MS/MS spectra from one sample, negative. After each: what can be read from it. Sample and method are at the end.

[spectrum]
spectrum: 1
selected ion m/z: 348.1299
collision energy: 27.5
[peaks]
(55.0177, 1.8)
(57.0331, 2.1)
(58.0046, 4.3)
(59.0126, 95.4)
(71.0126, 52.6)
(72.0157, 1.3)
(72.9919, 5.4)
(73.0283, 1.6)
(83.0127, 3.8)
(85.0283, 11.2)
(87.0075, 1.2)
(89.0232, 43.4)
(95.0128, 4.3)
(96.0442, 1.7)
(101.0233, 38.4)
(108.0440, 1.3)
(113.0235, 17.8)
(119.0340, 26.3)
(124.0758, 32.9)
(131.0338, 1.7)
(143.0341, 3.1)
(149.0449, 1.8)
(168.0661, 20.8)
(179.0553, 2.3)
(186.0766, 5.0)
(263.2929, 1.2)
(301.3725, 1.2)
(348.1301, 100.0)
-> Ion C14H22NO9-, likely [M-H]- of C14H23NO9; structure open.

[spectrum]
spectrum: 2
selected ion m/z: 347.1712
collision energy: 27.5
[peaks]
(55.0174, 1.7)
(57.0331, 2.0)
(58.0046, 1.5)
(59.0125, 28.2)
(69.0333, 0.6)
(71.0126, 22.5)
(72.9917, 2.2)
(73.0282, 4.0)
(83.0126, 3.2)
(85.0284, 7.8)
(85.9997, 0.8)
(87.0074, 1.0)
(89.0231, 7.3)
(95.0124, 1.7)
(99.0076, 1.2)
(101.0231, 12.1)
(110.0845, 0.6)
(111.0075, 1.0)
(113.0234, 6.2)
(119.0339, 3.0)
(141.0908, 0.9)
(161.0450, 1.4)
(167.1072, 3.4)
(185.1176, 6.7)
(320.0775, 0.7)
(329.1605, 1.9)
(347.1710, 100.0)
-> Neutral losses: C6H10O5 to 185.1176, C6H12O6 to 167.1072.

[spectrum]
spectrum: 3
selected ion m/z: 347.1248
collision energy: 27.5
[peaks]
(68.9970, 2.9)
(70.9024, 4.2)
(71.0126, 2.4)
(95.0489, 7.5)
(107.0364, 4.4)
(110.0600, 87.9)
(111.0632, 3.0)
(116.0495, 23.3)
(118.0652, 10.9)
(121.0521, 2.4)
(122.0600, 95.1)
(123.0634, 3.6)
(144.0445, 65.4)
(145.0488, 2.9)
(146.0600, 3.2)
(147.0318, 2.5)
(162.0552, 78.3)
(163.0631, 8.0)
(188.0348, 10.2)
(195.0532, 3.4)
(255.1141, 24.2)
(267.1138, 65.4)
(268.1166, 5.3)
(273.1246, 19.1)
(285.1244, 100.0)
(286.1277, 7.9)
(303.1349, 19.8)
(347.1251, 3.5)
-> Neutral losses: CO2 to 303.1349, C2H2O3 to 273.1246, C8H13NO5 to 144.0445.

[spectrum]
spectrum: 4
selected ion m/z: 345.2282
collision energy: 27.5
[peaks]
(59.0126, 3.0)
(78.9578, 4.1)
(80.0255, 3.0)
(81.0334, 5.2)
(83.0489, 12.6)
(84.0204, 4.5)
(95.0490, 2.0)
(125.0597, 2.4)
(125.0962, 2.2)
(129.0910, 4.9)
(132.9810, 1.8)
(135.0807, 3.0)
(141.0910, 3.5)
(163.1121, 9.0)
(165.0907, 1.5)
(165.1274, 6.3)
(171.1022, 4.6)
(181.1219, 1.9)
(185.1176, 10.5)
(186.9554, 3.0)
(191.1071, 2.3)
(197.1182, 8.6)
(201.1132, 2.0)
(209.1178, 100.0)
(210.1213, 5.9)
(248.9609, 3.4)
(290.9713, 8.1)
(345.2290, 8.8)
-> Ranked ion formulas (unconfirmed): C18H33O6- 0.53. If right, neutral C18H34O6, [M-H]-. Under C18H33O6-: assigned ions: 197.1182 C11H17O3-, 185.1176 C10H17O3-, 171.1022 C9H15O3-, 163.1121 C11H15O-.

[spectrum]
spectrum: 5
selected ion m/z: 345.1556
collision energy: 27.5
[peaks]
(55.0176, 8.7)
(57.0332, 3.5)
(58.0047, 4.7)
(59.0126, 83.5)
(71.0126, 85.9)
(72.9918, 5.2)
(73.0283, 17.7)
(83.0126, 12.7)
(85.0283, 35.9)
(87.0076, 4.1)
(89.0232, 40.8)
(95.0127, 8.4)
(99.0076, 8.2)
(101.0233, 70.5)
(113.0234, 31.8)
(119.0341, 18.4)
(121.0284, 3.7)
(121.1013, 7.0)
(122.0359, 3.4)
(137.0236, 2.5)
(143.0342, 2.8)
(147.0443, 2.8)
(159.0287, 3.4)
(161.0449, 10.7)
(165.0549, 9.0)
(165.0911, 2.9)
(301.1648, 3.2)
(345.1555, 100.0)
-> Best ion formula, uncertain: C16H25O8-. The call may need more than this one scan.

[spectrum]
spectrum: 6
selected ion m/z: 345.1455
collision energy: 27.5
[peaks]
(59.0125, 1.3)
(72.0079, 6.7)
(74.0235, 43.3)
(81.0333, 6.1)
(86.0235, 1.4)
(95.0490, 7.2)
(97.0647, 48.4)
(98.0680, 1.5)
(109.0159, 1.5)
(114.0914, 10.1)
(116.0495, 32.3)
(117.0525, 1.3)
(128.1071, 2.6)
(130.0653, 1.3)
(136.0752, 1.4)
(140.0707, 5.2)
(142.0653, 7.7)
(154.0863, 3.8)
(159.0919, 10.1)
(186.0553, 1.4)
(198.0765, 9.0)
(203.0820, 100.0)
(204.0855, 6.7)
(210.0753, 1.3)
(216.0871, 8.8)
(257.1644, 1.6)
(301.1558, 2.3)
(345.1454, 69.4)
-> Ion C18H21N2O5-, likely [M-H]- of C18H22N2O5; structure open.

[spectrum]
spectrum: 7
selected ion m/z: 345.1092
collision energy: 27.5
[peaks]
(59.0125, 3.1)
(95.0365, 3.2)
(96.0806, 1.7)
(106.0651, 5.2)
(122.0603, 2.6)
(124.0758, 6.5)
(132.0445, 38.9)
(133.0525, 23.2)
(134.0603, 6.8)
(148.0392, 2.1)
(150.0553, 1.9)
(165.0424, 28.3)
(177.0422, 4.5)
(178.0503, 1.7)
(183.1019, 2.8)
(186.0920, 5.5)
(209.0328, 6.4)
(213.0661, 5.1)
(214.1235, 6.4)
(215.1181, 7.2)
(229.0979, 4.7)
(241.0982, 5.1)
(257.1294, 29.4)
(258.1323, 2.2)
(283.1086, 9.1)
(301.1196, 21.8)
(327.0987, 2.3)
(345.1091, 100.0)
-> Ion C17H17N2O6-, likely [M-H]- of C17H18N2O6; structure open. (p = 0.98).
Annotated peaks: 122.0603 C7H8NO-; 133.0525 C8H7NO-•; 134.0603 C8H8NO-; 150.0553 C8H8NO2-; 165.0424 C8H7NO3-•; 178.0503 C9H8NO3-; 186.0920 C12H12NO-; 209.0328 C9H7NO5-•; 213.0661 C12H9N2O2-; 214.1235 C14H16NO-; 215.1181 C13H15N2O-; 229.0979 C13H13N2O2-; 241.0982 C14H13N2O2-; 257.1294 C15H17N2O2- (C2O4 lost); 283.1086 C16H15N2O3- (CH2O3 lost); 301.1196 C16H17N2O4- (CO2 lost); 327.0987 C17H15N2O5- (H2O lost); 345.1091 precursor

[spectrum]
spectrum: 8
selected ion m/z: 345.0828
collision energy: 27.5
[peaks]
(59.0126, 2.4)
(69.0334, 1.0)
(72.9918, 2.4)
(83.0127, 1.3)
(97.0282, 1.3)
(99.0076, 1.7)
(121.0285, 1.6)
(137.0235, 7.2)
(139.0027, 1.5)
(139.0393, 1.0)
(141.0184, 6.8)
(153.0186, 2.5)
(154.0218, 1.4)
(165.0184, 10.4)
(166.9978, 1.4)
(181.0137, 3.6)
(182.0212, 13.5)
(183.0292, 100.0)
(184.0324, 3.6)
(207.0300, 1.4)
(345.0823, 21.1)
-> Neutral losses: C6H10O5 to 183.0292, C6H12O6 to 165.0184.

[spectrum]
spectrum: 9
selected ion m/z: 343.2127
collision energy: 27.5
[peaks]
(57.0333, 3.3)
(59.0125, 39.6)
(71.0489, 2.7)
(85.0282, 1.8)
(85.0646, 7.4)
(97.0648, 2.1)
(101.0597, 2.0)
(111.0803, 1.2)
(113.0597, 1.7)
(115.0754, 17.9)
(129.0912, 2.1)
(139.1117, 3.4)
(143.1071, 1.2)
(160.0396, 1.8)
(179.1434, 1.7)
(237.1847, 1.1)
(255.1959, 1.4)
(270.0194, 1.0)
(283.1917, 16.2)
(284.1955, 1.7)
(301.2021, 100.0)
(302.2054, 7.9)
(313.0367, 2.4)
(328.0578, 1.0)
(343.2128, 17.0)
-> Neutral losses: C2H2O to 301.2021, C2H4O2 to 283.1917.

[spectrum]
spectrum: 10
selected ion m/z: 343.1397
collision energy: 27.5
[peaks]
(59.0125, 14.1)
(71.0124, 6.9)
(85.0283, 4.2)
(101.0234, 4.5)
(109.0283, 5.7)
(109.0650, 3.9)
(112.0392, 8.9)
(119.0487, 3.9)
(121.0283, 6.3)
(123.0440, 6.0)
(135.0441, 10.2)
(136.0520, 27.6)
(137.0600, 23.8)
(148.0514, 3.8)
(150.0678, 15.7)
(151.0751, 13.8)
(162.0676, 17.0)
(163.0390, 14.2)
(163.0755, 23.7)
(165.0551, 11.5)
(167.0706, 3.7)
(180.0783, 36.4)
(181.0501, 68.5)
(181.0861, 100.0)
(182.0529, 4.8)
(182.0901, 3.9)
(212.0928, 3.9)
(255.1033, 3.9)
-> Best ion formula, uncertain: C16H23O8-. The call may need more than this one scan. (p = 0.66).
Annotated peaks: 137.0600 C8H9O2-; 150.0678 C9H10O2-•; 165.0551 C9H9O3-; 180.0783 C10H12O3-•; 181.0501 C9H9O4-; 181.0861 C10H13O3-

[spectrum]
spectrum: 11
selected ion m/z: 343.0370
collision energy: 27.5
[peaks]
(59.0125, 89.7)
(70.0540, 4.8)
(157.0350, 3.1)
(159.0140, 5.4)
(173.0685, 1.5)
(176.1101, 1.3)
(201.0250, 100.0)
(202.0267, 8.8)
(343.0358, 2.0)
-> Ranked ion formulas (unconfirmed): C13H13Cl2N4O3- 0.11.

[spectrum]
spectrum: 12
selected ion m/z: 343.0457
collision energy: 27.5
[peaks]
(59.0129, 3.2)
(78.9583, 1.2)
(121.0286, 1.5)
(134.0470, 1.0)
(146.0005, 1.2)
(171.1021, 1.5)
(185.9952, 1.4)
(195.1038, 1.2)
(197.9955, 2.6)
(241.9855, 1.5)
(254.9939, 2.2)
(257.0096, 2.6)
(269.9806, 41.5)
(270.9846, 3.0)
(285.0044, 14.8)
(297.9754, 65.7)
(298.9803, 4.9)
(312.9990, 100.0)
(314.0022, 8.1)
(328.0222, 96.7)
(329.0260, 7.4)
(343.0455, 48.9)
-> Tentatively COc1cc2c(=O)oc3c(OC)c(O)cc4c(=O)oc(c1OC)c2c34 (C17H12O8, [M-H]-). (p = 0.60).
Ranked candidates for C17H12O8 [M-H]-: COc1cc2c(=O)oc3c(OC)c(O)cc4c(=O)oc(c1OC)c2c34, p=0.60; COc1cc2oc(=O)c3c(OC)c(O)cc4oc(=O)c(c1OC)c2c43, p=0.06; COc1c(OC)c2oc(=O)c3cc(O)c(O)c4oc(=O)c(c1C)c2c43, p=0.05; COc1cc2c(=O)oc3c(OC)c(OC)cc4c(=O)oc(c1O)c2c34, p=0.03; not listed, p=0.26

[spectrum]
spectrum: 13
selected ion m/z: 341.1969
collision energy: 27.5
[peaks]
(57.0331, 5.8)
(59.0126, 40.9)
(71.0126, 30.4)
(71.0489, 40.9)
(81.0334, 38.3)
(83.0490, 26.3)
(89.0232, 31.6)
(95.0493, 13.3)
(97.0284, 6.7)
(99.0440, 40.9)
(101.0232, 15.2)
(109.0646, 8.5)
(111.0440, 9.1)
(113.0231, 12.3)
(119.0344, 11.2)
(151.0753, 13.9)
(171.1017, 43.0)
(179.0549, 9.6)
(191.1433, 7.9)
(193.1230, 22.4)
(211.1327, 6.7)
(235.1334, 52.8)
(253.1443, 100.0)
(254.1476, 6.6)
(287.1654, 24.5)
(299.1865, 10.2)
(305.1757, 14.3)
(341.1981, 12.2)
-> Neutral losses: 2 H2O to 305.1757, C2H2O to 299.1865, 3 H2O to 287.1654.

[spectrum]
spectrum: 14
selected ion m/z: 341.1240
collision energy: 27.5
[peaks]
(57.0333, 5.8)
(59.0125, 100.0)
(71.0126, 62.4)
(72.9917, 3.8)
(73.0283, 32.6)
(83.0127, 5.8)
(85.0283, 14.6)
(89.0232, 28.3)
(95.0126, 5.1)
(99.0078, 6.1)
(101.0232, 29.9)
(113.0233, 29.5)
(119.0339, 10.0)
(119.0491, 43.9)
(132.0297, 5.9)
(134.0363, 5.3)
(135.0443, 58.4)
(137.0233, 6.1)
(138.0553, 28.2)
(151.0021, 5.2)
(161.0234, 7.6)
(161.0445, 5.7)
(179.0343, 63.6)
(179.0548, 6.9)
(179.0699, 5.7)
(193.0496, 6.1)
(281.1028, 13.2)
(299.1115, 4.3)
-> Best ion formula, uncertain: C16H21O8-. The call may need more than this one scan.

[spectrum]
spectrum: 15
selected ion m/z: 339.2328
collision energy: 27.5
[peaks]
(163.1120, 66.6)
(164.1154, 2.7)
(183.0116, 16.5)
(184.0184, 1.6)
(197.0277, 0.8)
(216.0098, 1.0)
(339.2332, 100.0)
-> Tentatively 2,2`-Methylenebis(6-tert-butyl-p-cresol), Cc1cc(Cc2cc(C)cc(C(C)(C)C)c2O)c(O)c(C(C)(C)C)c1 (C23H32O2, [M-H]-). Likely class: Benzene and substituted derivatives. (p = 0.50).
Annotated peaks: 163.1120 C11H15O-; 339.2332 precursor
Ranked candidates for C23H32O2 [M-H]-: 2,2`-Methylenebis(6-tert-butyl-p-cresol), Cc1cc(Cc2cc(C)cc(C(C)(C)C)c2O)c(O)c(C(C)(C)C)c1, p=0.50; Cc1ccc(C(C)(C)C)c(Cc2c(C(C)(C)C)ccc(C)c2O)c1O, p=0.05; Cc1cc(O)c(Cc2c(O)cc(C)cc2C(C)(C)C)c(C(C)(C)C)c1, p=0.04; Cc1cc(O)c(C(C)(C)C)cc1Cc1cc(C(C)(C)C)c(O)cc1C, p=0.04; Cc1cc(O)c(Cc2cc(C(C)(C)C)c(C)cc2O)cc1C(C)(C)C, p=0.04; not listed, p=0.33

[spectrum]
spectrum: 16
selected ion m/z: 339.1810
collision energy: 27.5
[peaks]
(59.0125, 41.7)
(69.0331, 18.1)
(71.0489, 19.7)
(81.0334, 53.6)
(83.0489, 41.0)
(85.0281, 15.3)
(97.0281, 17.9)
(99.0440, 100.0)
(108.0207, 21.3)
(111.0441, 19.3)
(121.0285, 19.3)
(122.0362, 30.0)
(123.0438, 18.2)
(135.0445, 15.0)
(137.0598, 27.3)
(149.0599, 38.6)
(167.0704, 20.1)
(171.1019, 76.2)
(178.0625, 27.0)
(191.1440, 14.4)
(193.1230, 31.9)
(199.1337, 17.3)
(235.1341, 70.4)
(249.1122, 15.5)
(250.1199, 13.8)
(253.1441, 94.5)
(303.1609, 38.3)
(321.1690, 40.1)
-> Ranked ion formulas (unconfirmed): C12H28N4O5P- 0.14. Neutral losses: 2 H2O to 303.1609, C6H10O4 to 193.1230. By mass alone: 122.0362 C5H4N3O-, 108.0207 C4H2N3O-.

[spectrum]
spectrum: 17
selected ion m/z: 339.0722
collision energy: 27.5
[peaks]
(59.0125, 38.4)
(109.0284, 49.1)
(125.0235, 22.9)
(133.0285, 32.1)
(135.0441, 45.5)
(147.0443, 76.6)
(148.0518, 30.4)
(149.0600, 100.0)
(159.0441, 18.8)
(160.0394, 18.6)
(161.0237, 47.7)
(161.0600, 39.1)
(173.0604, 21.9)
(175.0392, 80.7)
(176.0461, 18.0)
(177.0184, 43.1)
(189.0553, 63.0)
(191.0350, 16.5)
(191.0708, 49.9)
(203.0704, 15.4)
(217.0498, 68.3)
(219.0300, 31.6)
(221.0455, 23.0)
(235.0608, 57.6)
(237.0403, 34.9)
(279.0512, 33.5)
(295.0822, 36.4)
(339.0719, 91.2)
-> Best ion formula, uncertain: C15H15O9-. The call may need more than this one scan. (p = 0.61).
Annotated peaks: 125.0235 C6H5O3-; 147.0443 C9H7O2-; 149.0600 C9H9O2-; 161.0237 C9H5O3-; 161.0600 C10H9O2-; 173.0604 C11H9O2-; 175.0392 C10H7O3-; 189.0553 C11H9O3-; 191.0350 C10H7O4-; 191.0708 C11H11O3-; 217.0498 C12H9O4-; 219.0300 C11H7O5-; 221.0455 C11H9O5-; 235.0608 C12H11O5-; 237.0403 C11H9O6-; 279.0512 C13H11O7- (C2H4O2 lost); 295.0822 C14H15O7- (CO2 lost); 339.0719 precursor

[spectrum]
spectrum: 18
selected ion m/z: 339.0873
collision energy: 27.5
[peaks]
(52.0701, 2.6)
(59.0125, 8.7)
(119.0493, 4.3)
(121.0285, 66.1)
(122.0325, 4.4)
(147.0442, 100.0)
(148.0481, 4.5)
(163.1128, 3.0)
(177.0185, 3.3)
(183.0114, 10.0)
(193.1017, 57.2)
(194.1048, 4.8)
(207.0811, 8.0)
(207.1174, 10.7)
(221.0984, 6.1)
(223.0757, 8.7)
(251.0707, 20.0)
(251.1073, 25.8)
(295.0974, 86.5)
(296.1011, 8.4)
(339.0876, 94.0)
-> Ion C19H15O6-, likely [M-H]- of C19H16O6; structure open. (p = 0.80).
Annotated peaks: 193.1017 C15H13-; 207.0811 C15H11O-; 207.1174 C16H15-; 223.0757 C15H11O2-; 251.0707 C16H11O3- (C3H4O3 lost); 251.1073 C17H15O2- (C2O4 lost); 295.0974 C18H15O4- (CO2 lost); 339.0876 precursor

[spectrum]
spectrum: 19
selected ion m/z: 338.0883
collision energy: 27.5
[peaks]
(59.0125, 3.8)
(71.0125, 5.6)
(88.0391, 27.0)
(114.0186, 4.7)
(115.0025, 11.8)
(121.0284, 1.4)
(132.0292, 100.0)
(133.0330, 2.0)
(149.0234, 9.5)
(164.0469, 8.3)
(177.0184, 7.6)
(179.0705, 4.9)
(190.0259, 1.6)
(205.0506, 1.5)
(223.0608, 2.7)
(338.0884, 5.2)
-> Ion C15H16NO8-, likely [M-H]- of C15H17NO8; structure open.

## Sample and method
Source given for the study: Indigofera bungeana
Instrument: Q Exactive
Data set: Reference metabolome of Indigofera bungeana, several tissues, redundant spectra removed
